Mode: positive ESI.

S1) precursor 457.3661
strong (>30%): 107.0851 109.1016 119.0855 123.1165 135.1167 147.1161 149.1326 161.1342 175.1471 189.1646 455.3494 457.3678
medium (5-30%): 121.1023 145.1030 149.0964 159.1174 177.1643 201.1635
The ion is C30H49O3+. This scan alone may not settle the call. Estimated probability 0.98. Eluted at 6.4 min.
Possible structures for C30H48O3 [M+H]+ (probability): Betulinic Acid, C=C(C)C1CCC2(C(=O)O)CCC3(C)C(CCC4C5(C)CCC(O)C(C)(C)C5CCC43C)C12, p=5%; ursolic acid lactone, CC1CCC23CCC4(C)C5(C)CCC6C(C)(C)C(O)CCC6(C)C5CCC4(OC2=O)C3C1C, p=3%; 28-oxoallobetulin, CC1(C)CCC23CCC4(C)C(CCC5C6(C)CCC(O)C(C)(C)C6CCC54C)C2C1OC3=O, p=3%; not listed, p=89%
Peak formulas, by exact mass: 107.0851 = C8H11+; 109.1016 = C8H13+; 119.0855 = C9H11+; 123.1165 = C9H15+; 135.1167 = C10H15+; 147.1161 = C11H15+; 149.0964 = C10H13O+; 149.1326 = C11H17+; 159.1174 = C12H15+; 175.1471 = C13H19+; 177.1643 = C13H21+; 189.1646 = C14H21+; 201.1635 = C15H21+; 457.3678 = precursor

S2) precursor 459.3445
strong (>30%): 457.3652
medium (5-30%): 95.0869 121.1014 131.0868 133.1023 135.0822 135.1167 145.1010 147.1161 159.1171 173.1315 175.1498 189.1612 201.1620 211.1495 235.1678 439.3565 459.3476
Ion formula probably C29H47O4+. Eluted at 6.3 min.

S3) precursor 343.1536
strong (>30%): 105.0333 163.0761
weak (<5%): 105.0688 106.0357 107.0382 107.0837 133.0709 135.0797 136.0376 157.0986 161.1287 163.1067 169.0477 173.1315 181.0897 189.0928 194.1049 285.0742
[M+H]+ of C20H22O5; best candidate, uncertain: Di(propylene glycol) dibenzoate, CC(COCC(C)OC(=O)c1ccccc1)OC(=O)c1ccccc1. Likely class: Benzene and substituted derivatives. Estimated probability 0.59. Eluted at 6.3 min.
Possible structures for C20H22O5 [M+H]+ (probability): Di(propylene glycol) dibenzoate, CC(COCC(C)OC(=O)c1ccccc1)OC(=O)c1ccccc1, p=59%; 2-(2-benzoyloxypropoxy)propyl benzoate, CC(COC(=O)c1ccccc1)OCC(C)OC(=O)c1ccccc1, p=15%; 3-(3-benzoyloxypropoxy)propyl benzoate, O=C(OCCCOCCCOC(=O)c1ccccc1)c1ccccc1, p=11%; 2-(1-benzoyloxypropan-2-yloxy)propyl benzoate, CC(COC(=O)c1ccccc1)OC(C)COC(=O)c1ccccc1, p=6%; not listed, p=9%
Peak formulas, by exact mass: 105.0333 = C7H5O+; 163.0761 = C10H11O2+ (C10H12O3 lost)

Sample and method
Organism or sample type: Atta texana
Mass spectrometer: maXis
Sample: setting: fungus garden layer C; extract: dichloromethane-methanol (2:1); method: C18 reversed phase LC, maXis Q-TOF, ESI positive; material: fungus garden
Data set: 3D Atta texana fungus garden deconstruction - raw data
Tags: Atta texana, Fungus-growing Atta texana
